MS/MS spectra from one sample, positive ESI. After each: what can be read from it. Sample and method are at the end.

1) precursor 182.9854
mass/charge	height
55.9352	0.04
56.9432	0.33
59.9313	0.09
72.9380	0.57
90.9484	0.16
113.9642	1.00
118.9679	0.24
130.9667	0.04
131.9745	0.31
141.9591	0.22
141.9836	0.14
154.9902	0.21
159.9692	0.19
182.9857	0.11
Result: Likely inorganic or metal-containing ion. RT 12.9 min.

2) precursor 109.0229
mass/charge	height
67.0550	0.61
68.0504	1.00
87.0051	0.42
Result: Likely inorganic or metal-containing ion. A better scan would help confirm this. RT 13.0 min.

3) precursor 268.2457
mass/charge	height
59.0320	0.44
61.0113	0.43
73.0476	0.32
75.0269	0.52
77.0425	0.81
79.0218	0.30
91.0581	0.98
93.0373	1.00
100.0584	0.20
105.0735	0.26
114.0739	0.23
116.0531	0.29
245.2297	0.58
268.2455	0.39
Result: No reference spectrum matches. Formula: undetermined. RT 13.0 min.

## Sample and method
Source: Mus musculus
Instrument: Q Exactive
Preparation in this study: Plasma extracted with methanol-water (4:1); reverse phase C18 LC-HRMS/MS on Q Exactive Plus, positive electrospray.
Run details: strain: C57Bl/6j; material: blood plasma; treatment: prebiotic; method: C18 positive, Q Exactive Plus; extract: methanol-water (4:1); health: healthy
Title: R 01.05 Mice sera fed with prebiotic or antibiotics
Tags: C57Bl/6, Mice, plasma
